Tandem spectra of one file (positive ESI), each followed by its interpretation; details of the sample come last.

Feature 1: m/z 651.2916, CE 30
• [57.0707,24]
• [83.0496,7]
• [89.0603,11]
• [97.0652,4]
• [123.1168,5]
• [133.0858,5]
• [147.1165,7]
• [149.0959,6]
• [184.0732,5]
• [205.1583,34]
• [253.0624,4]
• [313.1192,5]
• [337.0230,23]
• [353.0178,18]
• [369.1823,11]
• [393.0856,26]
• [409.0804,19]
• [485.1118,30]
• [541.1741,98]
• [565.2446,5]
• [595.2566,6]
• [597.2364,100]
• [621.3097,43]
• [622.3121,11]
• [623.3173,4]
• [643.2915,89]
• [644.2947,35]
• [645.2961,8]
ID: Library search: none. No formula scored well. Low-mass fragments fit 147.1165 C11H15+, 89.0603 C4H9O2+, 83.0496 C5H7O+. Retention 13.0 min.

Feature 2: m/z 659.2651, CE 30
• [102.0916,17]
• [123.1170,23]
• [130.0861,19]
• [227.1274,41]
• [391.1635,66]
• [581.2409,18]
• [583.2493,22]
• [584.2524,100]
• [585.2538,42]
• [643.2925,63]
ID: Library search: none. No formula scored well. Low-mass fragments fit 102.0916 C5H12NO+. The spectrum may be mixed. Retention 13.0 min.

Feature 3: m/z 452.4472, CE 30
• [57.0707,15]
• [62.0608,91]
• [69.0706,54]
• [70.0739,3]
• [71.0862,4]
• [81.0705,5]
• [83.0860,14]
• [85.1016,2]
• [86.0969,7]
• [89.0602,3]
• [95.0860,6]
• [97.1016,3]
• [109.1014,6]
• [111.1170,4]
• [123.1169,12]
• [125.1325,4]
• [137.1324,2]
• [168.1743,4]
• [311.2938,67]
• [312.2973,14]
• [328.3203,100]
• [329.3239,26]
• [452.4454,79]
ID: Ion formula C29H58NO2+; adduct and structure open. Retention 13.0 min.

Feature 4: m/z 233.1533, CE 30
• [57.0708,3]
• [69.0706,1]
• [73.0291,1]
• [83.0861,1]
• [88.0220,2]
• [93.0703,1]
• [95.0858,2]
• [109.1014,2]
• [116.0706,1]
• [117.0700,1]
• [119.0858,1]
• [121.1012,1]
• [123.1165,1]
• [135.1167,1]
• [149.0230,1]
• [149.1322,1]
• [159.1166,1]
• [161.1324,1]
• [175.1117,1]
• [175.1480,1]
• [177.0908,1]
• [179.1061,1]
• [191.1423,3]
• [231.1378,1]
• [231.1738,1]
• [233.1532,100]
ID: Ion formula C15H21O2+; adduct and structure open. (p = 0.99). Retention 13.0 min.
Annotated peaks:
  m/z 233.1532 precursor
  m/z 179.1061 C11H15O2+ (C4H6 lost)
  m/z 177.0908 C11H13O2+ (C4H8 lost)
  m/z 175.1480 C13H19+ (C2H2O2 lost)
  m/z 175.1117 C12H15O+ (C3H6O lost)
  m/z 161.1324 C12H17+ (C3H4O2 lost)
  m/z 159.1166 C12H15+ (C3H6O2 lost)
  m/z 149.1322 C11H17+ (C4H4O2 lost)
  m/z 135.1167 C10H15+ (C5H6O2 lost)
  m/z 121.1012 C9H13+
  m/z 119.0858 C9H11+
  m/z 117.0700 C9H9+
  m/z 109.1014 C8H13+
  m/z 95.0858 C7H11+
  m/z 93.0703 C7H9+
  m/z 83.0861 C6H11+
  m/z 73.0291 C3H5O2+
  m/z 69.0706 C5H9+
  m/z 57.0708 C4H9+

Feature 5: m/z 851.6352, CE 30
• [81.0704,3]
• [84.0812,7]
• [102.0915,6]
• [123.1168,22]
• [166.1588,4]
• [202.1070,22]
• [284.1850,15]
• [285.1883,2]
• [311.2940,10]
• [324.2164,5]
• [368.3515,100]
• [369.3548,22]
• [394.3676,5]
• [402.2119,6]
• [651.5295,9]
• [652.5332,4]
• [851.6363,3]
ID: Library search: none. No formula scored well. Low-mass fragments fit 102.0915 C5H12NO+, 84.0812 C5H10N+. Retention 13.0 min.

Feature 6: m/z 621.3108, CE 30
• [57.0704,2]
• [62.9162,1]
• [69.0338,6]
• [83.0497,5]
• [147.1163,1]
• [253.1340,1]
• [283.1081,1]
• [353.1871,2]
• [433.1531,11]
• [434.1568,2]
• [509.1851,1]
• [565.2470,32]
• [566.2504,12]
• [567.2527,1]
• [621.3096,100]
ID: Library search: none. No formula scored well. Low-mass fragments fit 83.0497 C5H7O+, 69.0338 C4H5O+, 57.0704 C4H9+. Retention 12.9 min.

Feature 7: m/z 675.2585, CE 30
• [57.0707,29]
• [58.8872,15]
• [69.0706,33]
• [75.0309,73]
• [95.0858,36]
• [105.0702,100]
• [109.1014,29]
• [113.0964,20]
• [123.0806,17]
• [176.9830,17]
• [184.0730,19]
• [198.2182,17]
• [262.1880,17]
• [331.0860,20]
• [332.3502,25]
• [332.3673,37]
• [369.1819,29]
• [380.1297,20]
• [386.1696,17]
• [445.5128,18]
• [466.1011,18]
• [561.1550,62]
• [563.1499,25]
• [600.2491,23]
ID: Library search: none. No formula scored well. Low-mass fragments fit 123.0806 C8H11O+, 113.0964 C7H13O+, 109.1014 C8H13+, 105.0702 C8H9+, 95.0858 C7H11+. Retention 13.0 min.

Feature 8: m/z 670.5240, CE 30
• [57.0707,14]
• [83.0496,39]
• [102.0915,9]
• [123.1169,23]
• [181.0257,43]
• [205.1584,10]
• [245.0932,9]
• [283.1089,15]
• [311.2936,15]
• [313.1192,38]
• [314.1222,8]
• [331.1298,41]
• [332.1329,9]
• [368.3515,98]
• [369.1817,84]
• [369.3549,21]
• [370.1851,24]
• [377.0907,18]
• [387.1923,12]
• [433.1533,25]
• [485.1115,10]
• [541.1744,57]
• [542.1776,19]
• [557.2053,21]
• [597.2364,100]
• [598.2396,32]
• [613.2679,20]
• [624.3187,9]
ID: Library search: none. No formula scored well. Low-mass fragments fit 102.0915 C5H12NO+, 83.0496 C5H7O+. The spectrum may be mixed. Retention 13.1 min.

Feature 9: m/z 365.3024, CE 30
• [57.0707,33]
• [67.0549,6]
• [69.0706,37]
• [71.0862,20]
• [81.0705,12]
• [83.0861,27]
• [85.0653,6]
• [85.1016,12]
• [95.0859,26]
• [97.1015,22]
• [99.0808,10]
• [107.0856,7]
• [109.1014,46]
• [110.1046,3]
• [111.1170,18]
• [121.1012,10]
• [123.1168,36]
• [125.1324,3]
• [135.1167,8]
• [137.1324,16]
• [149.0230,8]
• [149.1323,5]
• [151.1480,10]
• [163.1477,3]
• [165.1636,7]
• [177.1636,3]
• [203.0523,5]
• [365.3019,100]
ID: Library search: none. Candidate ion formulas, none certain: C21H42NaO3+ (93% of fragment height). Low-mass fragments fit 165.1636 C12H21+, 151.1480 C11H19+, 149.1323 C11H17+, 137.1324 C10H17+, 135.1167 C10H15+, 125.1324 C9H17+, 121.1012 C9H13+, 111.1170 C8H15+, 109.1014 C8H13+, 107.0856 C8H11+, 99.0808 C6H11O+, 97.1015 C7H13+, 95.0859 C7H11+, 85.1016 C6H13+, 85.0653 C5H9O+, 83.0861 C6H11+, 81.0705 C6H9+, 71.0862 C5H11+, 69.0706 C5H9+, 67.0549 C5H7+. Retention 13.0 min.

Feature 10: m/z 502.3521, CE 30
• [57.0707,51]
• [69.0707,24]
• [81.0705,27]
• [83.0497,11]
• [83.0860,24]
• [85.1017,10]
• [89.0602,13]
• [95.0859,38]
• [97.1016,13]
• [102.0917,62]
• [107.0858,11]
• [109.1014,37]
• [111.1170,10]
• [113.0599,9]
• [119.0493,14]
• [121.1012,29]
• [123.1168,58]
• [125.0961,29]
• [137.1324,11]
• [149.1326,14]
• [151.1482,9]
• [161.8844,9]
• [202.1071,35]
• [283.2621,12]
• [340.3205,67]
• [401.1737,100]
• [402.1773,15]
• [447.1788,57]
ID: Best ion formula, uncertain: C30H48NO5+. (p = 0.59). Retention 13.1 min.
Annotated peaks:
  m/z 340.3205 C21H42NO2+
  m/z 202.1071 C9H16NO4+
  m/z 151.1482 C11H19+
  m/z 149.1326 C11H17+
  m/z 137.1324 C10H17+
  m/z 125.0961 C8H13O+
  m/z 121.1012 C9H13+
  m/z 119.0493 C8H7O+
  m/z 113.0599 C6H9O2+
  m/z 111.1170 C8H15+
  m/z 109.1014 C8H13+
  m/z 107.0858 C8H11+
  m/z 102.0917 C5H12NO+
  m/z 97.1016 C7H13+
  m/z 95.0859 C7H11+
  m/z 85.1017 C6H13+
  m/z 83.0860 C6H11+
  m/z 83.0497 C5H7O+
  m/z 81.0705 C6H9+
  m/z 69.0707 C5H9+
  m/z 57.0707 C4H9+

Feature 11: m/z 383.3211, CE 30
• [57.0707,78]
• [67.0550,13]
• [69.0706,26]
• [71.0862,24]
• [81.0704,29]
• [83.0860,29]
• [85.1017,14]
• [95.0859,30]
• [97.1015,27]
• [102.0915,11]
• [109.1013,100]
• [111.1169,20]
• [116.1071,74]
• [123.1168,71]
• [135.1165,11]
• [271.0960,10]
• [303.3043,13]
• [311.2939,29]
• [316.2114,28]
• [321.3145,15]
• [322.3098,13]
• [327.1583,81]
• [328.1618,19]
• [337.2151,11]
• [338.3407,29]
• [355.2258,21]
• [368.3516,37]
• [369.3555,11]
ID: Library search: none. No formula scored well. Low-mass fragments fit 135.1165 C10H15+, 116.1071 C6H14NO+, 111.1169 C8H15+, 109.1013 C8H13+, 102.0915 C5H12NO+, 97.1015 C7H13+, 95.0859 C7H11+, 85.1017 C6H13+, 83.0860 C6H11+, 81.0704 C6H9+, 71.0862 C5H11+, 69.0706 C5H9+, 67.0550 C5H7+. The spectrum may be mixed. Retention 13.0 min.

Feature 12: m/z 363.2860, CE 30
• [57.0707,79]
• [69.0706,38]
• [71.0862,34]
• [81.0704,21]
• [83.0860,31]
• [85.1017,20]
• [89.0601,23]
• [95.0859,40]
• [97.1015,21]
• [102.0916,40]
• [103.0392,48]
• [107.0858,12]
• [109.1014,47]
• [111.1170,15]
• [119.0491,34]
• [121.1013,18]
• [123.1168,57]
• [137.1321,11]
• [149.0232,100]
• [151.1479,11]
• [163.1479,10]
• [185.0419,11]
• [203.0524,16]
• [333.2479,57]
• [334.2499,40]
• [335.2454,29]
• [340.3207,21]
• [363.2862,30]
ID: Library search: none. No formula scored well. Low-mass fragments fit 163.1479 C12H19+, 151.1479 C11H19+, 137.1321 C10H17+, 121.1013 C9H13+, 111.1170 C8H15+, 109.1014 C8H13+, 107.0858 C8H11+, 103.0392 C4H7O3+, 102.0916 C5H12NO+, 97.1015 C7H13+, 95.0859 C7H11+, 89.0601 C4H9O2+, 85.1017 C6H13+, 83.0860 C6H11+, 81.0704 C6H9+, 71.0862 C5H11+, 69.0706 C5H9+. Retention 12.9 min.

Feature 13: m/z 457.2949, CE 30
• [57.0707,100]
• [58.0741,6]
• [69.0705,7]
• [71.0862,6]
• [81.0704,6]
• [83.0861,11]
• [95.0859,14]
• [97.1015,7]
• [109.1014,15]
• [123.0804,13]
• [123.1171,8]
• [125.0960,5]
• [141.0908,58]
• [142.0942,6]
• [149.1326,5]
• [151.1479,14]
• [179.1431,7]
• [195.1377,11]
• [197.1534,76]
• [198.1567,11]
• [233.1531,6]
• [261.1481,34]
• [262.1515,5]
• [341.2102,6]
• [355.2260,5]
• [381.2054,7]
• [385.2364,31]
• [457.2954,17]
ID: Ion C28H41O5+, likely [M+H]+ of C28H40O5; structure open. (p = 0.83). Retention 13.1 min.
Annotated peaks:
  m/z 457.2954 precursor
  m/z 261.1481 C16H21O3+
  m/z 233.1531 C15H21O2+
  m/z 197.1534 C12H21O2+
  m/z 195.1377 C12H19O2+
  m/z 179.1431 C12H19O+
  m/z 151.1479 C11H19+
  m/z 149.1326 C11H17+
  m/z 141.0908 C8H13O2+
  m/z 125.0960 C8H13O+
  m/z 123.0804 C8H11O+
  m/z 109.1014 C8H13+
  m/z 97.1015 C7H13+
  m/z 95.0859 C7H11+
  m/z 83.0861 C6H11+
  m/z 81.0704 C6H9+
  m/z 71.0862 C5H11+
  m/z 69.0705 C5H9+
  m/z 57.0707 C4H9+

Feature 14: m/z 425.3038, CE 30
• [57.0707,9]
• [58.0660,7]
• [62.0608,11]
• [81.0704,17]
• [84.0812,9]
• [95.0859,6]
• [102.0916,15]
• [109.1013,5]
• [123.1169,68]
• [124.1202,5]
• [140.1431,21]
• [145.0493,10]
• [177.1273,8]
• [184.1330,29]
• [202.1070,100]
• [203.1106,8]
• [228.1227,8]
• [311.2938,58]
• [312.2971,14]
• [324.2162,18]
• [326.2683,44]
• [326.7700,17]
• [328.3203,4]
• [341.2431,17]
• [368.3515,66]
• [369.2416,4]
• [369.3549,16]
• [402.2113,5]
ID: Best ion formula, uncertain: C28H41O3+. A better scan would help confirm this. Much of the strong signal is not assigned to this ion. Retention 13.0 min.

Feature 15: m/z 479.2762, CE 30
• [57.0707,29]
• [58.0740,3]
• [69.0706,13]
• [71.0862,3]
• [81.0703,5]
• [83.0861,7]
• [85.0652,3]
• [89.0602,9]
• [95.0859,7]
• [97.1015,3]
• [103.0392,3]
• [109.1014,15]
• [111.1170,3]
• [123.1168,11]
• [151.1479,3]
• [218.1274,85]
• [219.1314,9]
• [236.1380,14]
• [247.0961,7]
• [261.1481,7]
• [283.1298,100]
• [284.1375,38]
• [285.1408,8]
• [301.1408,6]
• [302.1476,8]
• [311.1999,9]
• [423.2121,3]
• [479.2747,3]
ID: Ion C28H40NaO5+, likely [M+Na]+ of C28H40O5; structure open. This ion alone may not settle the call. (p = 0.77). Retention 13.0 min.
Annotated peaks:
  m/z 479.2747 precursor
  m/z 311.1999 C19H28NaO2+
  m/z 301.1408 C16H22NaO4+
  m/z 261.1481 C16H21O3+
  m/z 247.0961 C14H15O4+
  m/z 109.1014 C8H13+
  m/z 95.0859 C7H11+
  m/z 83.0861 C6H11+
  m/z 81.0703 C6H9+
  m/z 69.0706 C5H9+
  m/z 57.0707 C4H9+

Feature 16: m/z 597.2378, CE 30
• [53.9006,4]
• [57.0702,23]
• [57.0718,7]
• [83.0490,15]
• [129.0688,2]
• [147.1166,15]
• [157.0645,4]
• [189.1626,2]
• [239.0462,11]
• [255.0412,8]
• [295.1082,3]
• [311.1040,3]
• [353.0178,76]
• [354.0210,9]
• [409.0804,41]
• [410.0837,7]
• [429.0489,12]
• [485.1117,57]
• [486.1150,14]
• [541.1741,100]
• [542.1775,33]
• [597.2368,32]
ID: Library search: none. No formula scored well. Low-mass fragments fit 147.1166 C11H15+, 83.0490 C5H7O+, 57.0702 C4H9+. Retention 13.0 min.

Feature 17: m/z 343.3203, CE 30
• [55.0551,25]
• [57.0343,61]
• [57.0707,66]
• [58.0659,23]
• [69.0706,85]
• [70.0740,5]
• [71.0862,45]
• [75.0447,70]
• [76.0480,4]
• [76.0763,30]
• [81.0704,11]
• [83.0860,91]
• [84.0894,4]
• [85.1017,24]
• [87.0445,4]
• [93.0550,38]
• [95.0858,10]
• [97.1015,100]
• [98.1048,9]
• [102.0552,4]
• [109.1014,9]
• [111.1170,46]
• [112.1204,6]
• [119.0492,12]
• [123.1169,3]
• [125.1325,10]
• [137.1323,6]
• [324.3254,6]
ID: Likely the lipid MG O-18:1 (C21H42O3, [M+H]+). (p = 0.75). Retention 12.9 min.
Annotated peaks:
  m/z 137.1323 C10H17+
  m/z 125.1325 C9H17+
  m/z 111.1170 C8H15+
  m/z 109.1014 C8H13+
  m/z 97.1015 C7H13+
  m/z 95.0858 C7H11+
  m/z 93.0550 C3H9O3+
  m/z 87.0445 C4H7O2+
  m/z 85.1017 C6H13+
  m/z 83.0860 C6H11+
  m/z 81.0704 C6H9+
  m/z 75.0447 C3H7O2+
  m/z 71.0862 C5H11+
  m/z 69.0706 C5H9+
  m/z 57.0707 C4H9+
  m/z 57.0343 C3H5O+
  m/z 55.0551 C4H7+

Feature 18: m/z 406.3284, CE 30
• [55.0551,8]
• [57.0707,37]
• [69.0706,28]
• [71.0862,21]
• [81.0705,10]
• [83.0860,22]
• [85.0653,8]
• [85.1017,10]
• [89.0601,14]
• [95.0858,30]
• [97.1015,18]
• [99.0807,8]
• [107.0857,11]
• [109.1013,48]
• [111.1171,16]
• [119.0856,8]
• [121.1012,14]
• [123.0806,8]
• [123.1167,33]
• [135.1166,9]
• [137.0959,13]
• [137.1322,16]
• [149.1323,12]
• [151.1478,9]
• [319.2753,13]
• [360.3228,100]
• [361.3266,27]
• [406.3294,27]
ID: Best ion formula, uncertain: C23H45NNaO3+. This ion alone may not settle the call. (p = 0.70). Retention 13.0 min.
Annotated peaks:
  m/z 406.3294 precursor
  m/z 151.1478 C11H19+
  m/z 149.1323 C11H17+
  m/z 137.1322 C10H17+
  m/z 137.0959 C9H13O+
  m/z 135.1166 C10H15+
  m/z 123.0806 C8H11O+
  m/z 121.1012 C9H13+
  m/z 119.0856 C9H11+
  m/z 111.1171 C8H15+
  m/z 109.1013 C8H13+
  m/z 107.0857 C8H11+
  m/z 99.0807 C6H11O+
  m/z 97.1015 C7H13+
  m/z 95.0858 C7H11+
  m/z 85.1017 C6H13+
  m/z 85.0653 C5H9O+
  m/z 83.0860 C6H11+
  m/z 81.0705 C6H9+
  m/z 71.0862 C5H11+
  m/z 69.0706 C5H9+
  m/z 57.0707 C4H9+
  m/z 55.0551 C4H7+

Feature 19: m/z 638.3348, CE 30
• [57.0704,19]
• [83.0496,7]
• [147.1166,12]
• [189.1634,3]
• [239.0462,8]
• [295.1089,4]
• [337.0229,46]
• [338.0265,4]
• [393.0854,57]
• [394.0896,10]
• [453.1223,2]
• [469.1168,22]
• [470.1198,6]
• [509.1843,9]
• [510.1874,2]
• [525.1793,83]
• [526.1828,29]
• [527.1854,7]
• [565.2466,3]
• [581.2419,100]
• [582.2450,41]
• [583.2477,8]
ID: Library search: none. No formula scored well. Low-mass fragments fit 147.1166 C11H15+, 83.0496 C5H7O+, 57.0704 C4H9+. The spectrum may be mixed. Retention 13.1 min.

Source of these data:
Organism or sample type: Cricetulus griseus
Instrument: Thermo Q Exactive Orbitrap
Material: Golgi membrane from CHO cells
Extract: acidified chloroform/methanol (1:2)
Run details: Golgi membrane sample; chromatography: Reversed phase; ACQUITY BEH C8 column (2.1 × 100 mm, 1.7 µm)
Dataset: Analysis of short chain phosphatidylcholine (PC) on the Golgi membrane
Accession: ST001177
